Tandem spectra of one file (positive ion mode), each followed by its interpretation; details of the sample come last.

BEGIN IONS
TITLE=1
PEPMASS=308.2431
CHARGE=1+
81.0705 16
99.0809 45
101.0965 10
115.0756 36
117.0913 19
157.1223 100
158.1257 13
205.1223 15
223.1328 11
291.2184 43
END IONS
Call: C15H34NO5+; most likely C15H30O5 as [M+NH4]+. No structure assigned. Confidence 0.88. RT = 224 s.
Assigned peaks: 157.1223: C9H17O2+ loss of C6H17NO3 | 117.0913: C6H13O2+ loss of C9H21NO3 | 115.0756: C6H11O2+ loss of C9H23NO3 | 101.0965: C6H13O+ | 99.0809: C6H11O+ | 81.0705: C6H9+

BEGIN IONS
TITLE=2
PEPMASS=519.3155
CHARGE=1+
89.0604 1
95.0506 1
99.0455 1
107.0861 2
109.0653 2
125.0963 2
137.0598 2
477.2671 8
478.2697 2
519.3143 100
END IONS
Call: Fragments with one fitting formula: 125.0963 C8H13O+, 109.0653 C7H9O+, 107.0861 C8H11+, 89.0604 C4H9O2+. Possible markers: 89.0604 (polyethylene glycol unit). RT = 223 s

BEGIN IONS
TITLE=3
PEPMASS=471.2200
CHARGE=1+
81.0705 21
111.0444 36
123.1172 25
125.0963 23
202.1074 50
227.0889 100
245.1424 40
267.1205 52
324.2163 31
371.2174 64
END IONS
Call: Fragments with one fitting formula: 125.0963 C8H13O+, 123.1172 C9H15+, 111.0444 C6H7O2+, 81.0705 C6H9+. RT = 224 s

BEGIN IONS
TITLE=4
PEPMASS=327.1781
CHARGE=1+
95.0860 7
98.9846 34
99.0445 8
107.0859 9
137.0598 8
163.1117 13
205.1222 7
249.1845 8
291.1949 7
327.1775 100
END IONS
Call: Fragments with one fitting formula: 163.1117 C11H15O+, 107.0859 C8H11+, 99.0445 C5H7O2+, 95.0860 C7H11+. RT = 215 s

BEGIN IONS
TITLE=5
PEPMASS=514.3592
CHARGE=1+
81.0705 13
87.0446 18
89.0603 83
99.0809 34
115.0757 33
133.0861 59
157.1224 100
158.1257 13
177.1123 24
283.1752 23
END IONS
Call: Fragments with one fitting formula: 157.1224 C9H17O2+, 133.0861 C6H13O3+, 115.0757 C6H11O2+, 99.0809 C6H11O+, 89.0603 C4H9O2+, 87.0446 C4H7O2+, 81.0705 C6H9+. Possible markers: 133.0861 (polyethylene glycol unit), 89.0603 (polyethylene glycol unit). Tentative formulas, best first: C24H52NO10+, score 0.44. RT = 222 s

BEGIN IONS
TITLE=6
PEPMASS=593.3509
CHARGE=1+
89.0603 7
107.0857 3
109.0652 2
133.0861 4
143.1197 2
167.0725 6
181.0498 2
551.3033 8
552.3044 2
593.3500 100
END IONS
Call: Precursor loses C3H6 to 551.3033. Fragments with one fitting formula: 133.0861 C6H13O3+, 109.0652 C7H9O+, 107.0857 C8H11+, 89.0603 C4H9O2+. Possible markers: 133.0861 (polyethylene glycol unit), 89.0603 (polyethylene glycol unit). RT = 212 s

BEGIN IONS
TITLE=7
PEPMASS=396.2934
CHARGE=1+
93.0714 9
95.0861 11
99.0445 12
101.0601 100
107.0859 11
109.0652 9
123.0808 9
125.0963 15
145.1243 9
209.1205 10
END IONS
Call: C19H42NO7+; most likely C19H38O7 as [M+NH4]+. No structure assigned. Confidence 0.82. RT = 220 s.
Assigned peaks: 125.0963: C8H13O+ | 123.0808: C8H11O+ | 109.0652: C7H9O+ | 107.0859: C8H11+ | 101.0601: C5H9O2+ | 99.0445: C5H7O2+ | 95.0861: C7H11+

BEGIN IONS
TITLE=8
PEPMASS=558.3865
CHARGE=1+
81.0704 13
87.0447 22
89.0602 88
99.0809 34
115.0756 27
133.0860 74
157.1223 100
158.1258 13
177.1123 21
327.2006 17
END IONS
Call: Fragments with one fitting formula: 157.1223 C9H17O2+, 133.0860 C6H13O3+, 115.0756 C6H11O2+, 99.0809 C6H11O+, 89.0602 C4H9O2+, 87.0447 C4H7O2+, 81.0704 C6H9+. Possible markers: 133.0860 (polyethylene glycol unit), 89.0602 (polyethylene glycol unit). RT = 225 s

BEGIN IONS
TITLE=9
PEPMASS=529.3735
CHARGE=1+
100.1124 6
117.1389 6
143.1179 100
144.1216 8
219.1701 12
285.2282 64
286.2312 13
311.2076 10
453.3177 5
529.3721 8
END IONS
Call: Fragments with one fitting formula: 143.1179 C7H15N2O+, 117.1389 C6H17N2+, 100.1124 C6H14N+. RT = 212 s

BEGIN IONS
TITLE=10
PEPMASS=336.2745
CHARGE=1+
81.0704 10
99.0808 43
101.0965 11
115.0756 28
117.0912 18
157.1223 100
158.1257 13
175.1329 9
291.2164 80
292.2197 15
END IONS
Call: Precursor loses C2H7N to 291.2164. Tentative formulas, best first: C17H38NO5+, score 0.82. Assuming C17H38NO5+: peaks explained: 291.2164 C15H31O5+, 175.1329 C9H19O3+, 157.1223 C9H17O2+, 117.0912 C6H13O2+, 115.0756 C6H11O2+, 101.0965 C6H13O+, 99.0808 C6H11O+, 81.0704 C6H9+. RT = 224 s

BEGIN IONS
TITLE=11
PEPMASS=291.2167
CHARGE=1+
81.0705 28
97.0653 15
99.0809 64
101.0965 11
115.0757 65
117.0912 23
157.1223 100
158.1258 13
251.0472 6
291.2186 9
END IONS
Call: C15H31O5+; most likely C15H30O5 as [M+H]+. No structure assigned. Confidence 0.81. RT = 224 s.
Assigned peaks: 291.2186: C15H31O5+ precursor | 157.1223: C9H17O2+ loss of C6H14O3 | 117.0912: C6H13O2+ loss of C9H18O3 | 115.0757: C6H11O2+ loss of C9H20O3 | 101.0965: C6H13O+ loss of C9H18O4 | 99.0809: C6H11O+ loss of C9H20O4 | 97.0653: C6H9O+ loss of C9H22O4 | 81.0705: C6H9+

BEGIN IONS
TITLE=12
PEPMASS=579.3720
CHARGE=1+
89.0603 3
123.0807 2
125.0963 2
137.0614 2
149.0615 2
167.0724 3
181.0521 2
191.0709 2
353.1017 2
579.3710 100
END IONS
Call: Fragments with one fitting formula: 125.0963 C8H13O+, 123.0807 C8H11O+, 89.0603 C4H9O2+. Possible markers: 89.0603 (polyethylene glycol unit). RT = 218 s

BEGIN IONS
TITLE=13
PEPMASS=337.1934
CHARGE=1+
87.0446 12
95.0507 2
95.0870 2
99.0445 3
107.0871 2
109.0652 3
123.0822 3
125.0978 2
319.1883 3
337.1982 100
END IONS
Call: Fragments with one fitting formula: 109.0652 C7H9O+, 99.0445 C5H7O2+, 87.0446 C4H7O2+. RT = 213 s

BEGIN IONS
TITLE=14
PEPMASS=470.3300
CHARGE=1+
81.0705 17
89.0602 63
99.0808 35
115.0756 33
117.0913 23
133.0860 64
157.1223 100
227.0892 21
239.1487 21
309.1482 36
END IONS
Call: Fragments with one fitting formula: 157.1223 C9H17O2+, 133.0860 C6H13O3+, 117.0913 C6H13O2+, 115.0756 C6H11O2+, 99.0808 C6H11O+, 89.0602 C4H9O2+, 81.0705 C6H9+. Possible markers: 133.0860 (polyethylene glycol unit), 89.0602 (polyethylene glycol unit). RT = 220 s

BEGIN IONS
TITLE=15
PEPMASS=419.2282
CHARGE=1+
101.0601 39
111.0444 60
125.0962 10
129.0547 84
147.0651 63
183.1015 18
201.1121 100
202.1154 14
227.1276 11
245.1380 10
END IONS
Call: Tentatively (AA-BD)2 linear, O=C(O)CCCCC(=O)OCCCCOC(=O)CCCCC(=O)OCCCCO or a related isomer (C20H34O9, [M+H]+). Confidence 0.56. RT = 225 s.
Assigned peaks: 245.1380: C12H21O5+ loss of C8H14O4 | 227.1276: C12H19O4+ loss of C8H16O5 | 201.1121: C10H17O4+ | 183.1015: C10H15O3+ | 147.0651: C6H11O4+ | 129.0547: C6H9O3+ | 125.0962: C8H13O+ | 111.0444: C6H7O2+ | 101.0601: C5H9O2+
Chance of each structure for C20H34O9 [M+H]+: (AA-BD)2 linear, O=C(O)CCCCC(=O)OCCCCOC(=O)CCCCC(=O)OCCCCO 0.30 | none of these 0.70

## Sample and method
Organism listed for the study: Bike
Instrument: Q Exactive
Study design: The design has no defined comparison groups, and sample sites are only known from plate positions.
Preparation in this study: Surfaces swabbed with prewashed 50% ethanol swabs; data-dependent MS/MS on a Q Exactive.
Setting: bike and helmet surfaces
Extract: 50% ethanol swab
Material: swab of bike, helmet or lock surface
Dataset: Wide MS Course Human Habitat Group 1
